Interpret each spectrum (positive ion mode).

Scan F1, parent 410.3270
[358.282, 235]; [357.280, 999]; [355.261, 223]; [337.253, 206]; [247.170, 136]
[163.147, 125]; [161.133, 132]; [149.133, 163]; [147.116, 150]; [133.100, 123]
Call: The ion is C24H44NO4+. A better scan would help confirm this. RT = 362 s

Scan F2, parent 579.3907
[579.390, 123] precursor; [436.273, 90]; [435.274, 412] C25H39O6+; [357.280, 103]; [273.220, 127] C19H29O+
[256.214, 274]; [255.211, 999] C19H27+; [161.132, 251] C12H17+; [147.115, 104]; [123.041, 84]
Call: Likely Timosaponin a1, CC1CCC2(OC1)OC1CC3C4CCC5CC(OC6OC(CO)C(O)C(O)C6O)CCC5(C)C4CCC3(C)C1C2C or a close isomer (C33H54O8, [M+H]+). RT = 365 s.
Candidates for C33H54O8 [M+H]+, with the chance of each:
0.28 Timosaponin a1, CC1CCC2(OC1)OC1CC3C4CCC5CC(OC6OC(CO)C(O)C(O)C6O)CCC5(C)C4CCC3(C)C1C2C
0.04 CC1CCC2(OC1)OC1CC3C4CCC5CC(OC(O)C(O)=C(O)C(O)CCO)CCC5(C)C4CCC3(C)C1C2C
0.68 something else

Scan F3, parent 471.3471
[471.347, 999] precursor; [425.343, 50] C29H45O2+; [317.211, 160] C20H29O3+; [271.206, 52] C19H27O+; [235.169, 133] C15H23O2+
[217.158, 59] C15H21O+; [189.164, 89] C14H21+; [175.148, 59] C13H19+; [149.097, 43] C10H13O+; [135.117, 76] C10H15+
Call: [M+H]+ of C30H46O4, probably enoxolone, CC1(C(=O)O)CCC2(C)CCC3(C)C(=CC(=O)C4C5(C)CCC(O)C(C)(C)C5CCC43C)C2C1. RT = 412 s.
Candidates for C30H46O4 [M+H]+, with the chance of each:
0.86 enoxolone, CC1(C(=O)O)CCC2(C)CCC3(C)C(=CC(=O)C4C5(C)CCC(O)C(C)(C)C5CCC43C)C2C1
0.14 something else

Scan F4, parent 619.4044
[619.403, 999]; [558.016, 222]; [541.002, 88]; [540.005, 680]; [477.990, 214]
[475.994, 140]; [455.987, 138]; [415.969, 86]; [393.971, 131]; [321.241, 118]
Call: Tentative composition C30H60NaO11+. Much of the strong signal is not assigned to this ion. RT = 437 s

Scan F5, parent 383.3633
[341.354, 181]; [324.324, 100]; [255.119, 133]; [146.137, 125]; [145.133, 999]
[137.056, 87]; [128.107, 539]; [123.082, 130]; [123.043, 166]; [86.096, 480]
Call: Candidate ion formulas, none certain: C23H47N2O2+ (44% of fragment height). Small ions: 128.107 C7H14NO+, 86.096 C5H12N+. RT = 458 s

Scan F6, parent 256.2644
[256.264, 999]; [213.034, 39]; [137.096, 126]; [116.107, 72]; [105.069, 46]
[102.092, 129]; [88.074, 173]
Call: The ion is C16H34NO+. A better scan would help confirm this. RT = 467 s

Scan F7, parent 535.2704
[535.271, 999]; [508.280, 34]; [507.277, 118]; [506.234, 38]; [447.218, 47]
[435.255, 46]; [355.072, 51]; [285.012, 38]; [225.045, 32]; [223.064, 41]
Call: Not annotated. RT = 504 s

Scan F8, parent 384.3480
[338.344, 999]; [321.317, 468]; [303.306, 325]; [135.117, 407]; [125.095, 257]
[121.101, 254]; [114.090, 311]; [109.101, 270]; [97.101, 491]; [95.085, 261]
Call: Likely formula C23H45NO3 ([M+H]+, ion C23H46NO3+). RT = 509 s

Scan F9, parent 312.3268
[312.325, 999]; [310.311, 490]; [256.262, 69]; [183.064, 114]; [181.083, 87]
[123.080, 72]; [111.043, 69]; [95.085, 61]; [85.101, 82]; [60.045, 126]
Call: Likely formula C20H41NO ([M+H]+, ion C20H42NO+). RT = 540 s

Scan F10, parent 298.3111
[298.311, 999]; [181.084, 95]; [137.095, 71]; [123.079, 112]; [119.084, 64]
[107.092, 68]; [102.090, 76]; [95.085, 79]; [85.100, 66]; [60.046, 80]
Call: Likely formula C19H39NO ([M+H]+, ion C19H40NO+). RT = 549 s

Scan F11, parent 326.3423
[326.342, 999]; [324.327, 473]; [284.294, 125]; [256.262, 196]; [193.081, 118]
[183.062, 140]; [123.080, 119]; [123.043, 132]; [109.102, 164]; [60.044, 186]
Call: Tentative composition C21H44NO+. A better scan would help confirm this. RT = 562 s

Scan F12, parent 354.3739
[354.374, 999] precursor; [352.354, 12]; [285.299, 72]; [284.295, 390] C18H38NO+; [223.097, 14]
[209.080, 14]; [123.041, 16]; [102.091, 16] C5H12NO+; [85.100, 14]
Call: Likely amylamine-C18:0, CCCCCCCCCCCCCCCCCC(=O)NCCCCC or a close isomer (C23H47NO, [M+H]+). A better scan would help confirm this. RT = 571 s.
Candidates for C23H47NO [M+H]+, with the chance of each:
0.14 amylamine-C18:0, CCCCCCCCCCCCCCCCCC(=O)NCCCCC
0.10 N-(3-methylbutyl)octadecanamide, CCCCCCCCCCCCCCCCCC(=O)NCCC(C)C
0.76 something else

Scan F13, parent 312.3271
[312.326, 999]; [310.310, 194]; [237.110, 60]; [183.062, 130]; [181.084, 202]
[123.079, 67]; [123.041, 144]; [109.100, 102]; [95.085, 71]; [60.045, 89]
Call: Tentative composition C20H42NO+. A better scan would help confirm this. RT = 573 s

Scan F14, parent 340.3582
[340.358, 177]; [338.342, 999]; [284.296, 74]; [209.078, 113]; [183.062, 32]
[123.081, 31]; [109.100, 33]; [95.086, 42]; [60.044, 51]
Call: The ion is C22H46NO+. RT = 574 s

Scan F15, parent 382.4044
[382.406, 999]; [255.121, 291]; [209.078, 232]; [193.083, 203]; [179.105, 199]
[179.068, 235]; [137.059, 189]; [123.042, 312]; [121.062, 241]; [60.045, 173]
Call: Small ions: 60.045 C2H6NO+. RT = 602 s

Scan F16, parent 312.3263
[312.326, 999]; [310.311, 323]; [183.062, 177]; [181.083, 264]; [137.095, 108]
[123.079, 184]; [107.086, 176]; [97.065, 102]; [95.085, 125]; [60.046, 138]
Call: Tentative composition C20H42NO+. A better scan would help confirm this. RT = 605 s

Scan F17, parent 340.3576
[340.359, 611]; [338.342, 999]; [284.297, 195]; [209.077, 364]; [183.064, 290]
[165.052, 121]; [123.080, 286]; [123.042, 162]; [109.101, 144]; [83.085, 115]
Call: Small ions: 109.101 C8H13+, 83.085 C6H11+. RT = 605 s

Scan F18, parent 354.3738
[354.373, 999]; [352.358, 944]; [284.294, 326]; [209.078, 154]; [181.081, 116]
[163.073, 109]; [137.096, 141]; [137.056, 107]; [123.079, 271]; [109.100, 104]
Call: Tentative composition C23H48NO+. RT = 606 s

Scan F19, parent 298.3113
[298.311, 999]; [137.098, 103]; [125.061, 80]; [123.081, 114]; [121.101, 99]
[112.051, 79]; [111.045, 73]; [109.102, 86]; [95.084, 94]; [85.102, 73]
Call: Tentative composition C19H40NO+. RT = 612 s

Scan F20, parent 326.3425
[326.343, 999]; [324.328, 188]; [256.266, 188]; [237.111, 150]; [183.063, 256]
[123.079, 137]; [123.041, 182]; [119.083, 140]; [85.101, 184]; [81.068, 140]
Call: Small ions: 85.101 C6H13+. RT = 625 s

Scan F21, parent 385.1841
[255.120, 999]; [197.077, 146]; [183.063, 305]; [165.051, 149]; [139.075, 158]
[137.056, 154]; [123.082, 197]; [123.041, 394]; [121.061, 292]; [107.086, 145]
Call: Small ions: 107.086 C8H11+. RT = 635 s

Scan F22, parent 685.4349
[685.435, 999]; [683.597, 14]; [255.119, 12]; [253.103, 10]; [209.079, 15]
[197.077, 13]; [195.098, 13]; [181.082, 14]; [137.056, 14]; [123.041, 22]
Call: Tentative composition C42H63NaO4P+. Another ion of the same compound would help confirm this. RT = 669 s

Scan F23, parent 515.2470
[255.121, 407] C13H19O5+; [251.126, 249]; [237.111, 365]; [209.076, 289] C6H13N2O6+; [197.079, 215] C6H9N6O2+
[195.099, 434] C7H11N6O+; [193.086, 208] C11H13O3+; [181.083, 514] C6H9N6O+; [137.056, 320]; [123.041, 999]
Call: Tentative composition C21H35N6O9+. This spectrum alone may not be enough to confirm it. RT = 674 s

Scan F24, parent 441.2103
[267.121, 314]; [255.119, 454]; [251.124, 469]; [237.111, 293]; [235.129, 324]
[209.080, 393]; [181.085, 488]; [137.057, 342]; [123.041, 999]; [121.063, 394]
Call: Not annotated. RT = 676 s

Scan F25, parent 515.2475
[267.122, 325]; [255.118, 406]; [237.111, 589] C13H17O4+; [197.079, 521] C8H11N3O3+•; [195.099, 243] C7H11N6O+
[181.084, 718] C8H11N3O2+•; [179.067, 264] C6H7N6O+; [137.058, 420]; [123.041, 999]; [121.062, 319] C6H7N3+•
Call: Tentative composition C21H35N6O9+. This spectrum alone may not be enough to confirm it. RT = 695 s

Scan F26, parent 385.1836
[255.121, 999]; [223.095, 191] C10H16NaO4+; [195.097, 181]; [183.062, 649] C7H12NaO4+; [181.083, 359] C8H14NaO3+
[179.069, 169]; [137.058, 169] C6H10NaO2+; [123.041, 775] C5H8NaO2+; [121.062, 422] C6H10NaO+; [74.097, 261]
Call: Tentative composition C17H30NaO8+. RT = 699 s

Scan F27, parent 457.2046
[325.163, 290]; [255.120, 567] C11H20NaO5+; [209.076, 354]; [197.077, 393]; [195.100, 330] C9H16NaO3+
[183.063, 409] C7H12NaO4+; [181.084, 480]; [137.057, 699] C6H10NaO2+; [123.041, 999] C5H8NaO2+; [121.062, 295] C6H10NaO+
Call: Likely formula C20H34O10 ([M+Na]+, ion C20H34NaO10+). A better scan would help confirm this. RT = 712 s

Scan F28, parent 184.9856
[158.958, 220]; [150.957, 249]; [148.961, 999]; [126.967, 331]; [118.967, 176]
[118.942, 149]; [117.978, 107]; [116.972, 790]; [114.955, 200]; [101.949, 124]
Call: Reads as inorganic or metal-containing ion. RT = 734 s

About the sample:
Organism or sample type: Homo sapiens
Mass spectrometer: maXis
Study design: Human fecal samples were collected at baseline and after ketone supplementation added to a ketogenic diet. The untargeted metabolomics design compares the same participants before and after supplementation.
Preparation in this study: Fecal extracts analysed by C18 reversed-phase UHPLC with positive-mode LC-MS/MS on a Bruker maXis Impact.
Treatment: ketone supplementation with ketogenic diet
Time: post supplementation
Method: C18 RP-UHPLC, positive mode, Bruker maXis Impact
Material: feces
Data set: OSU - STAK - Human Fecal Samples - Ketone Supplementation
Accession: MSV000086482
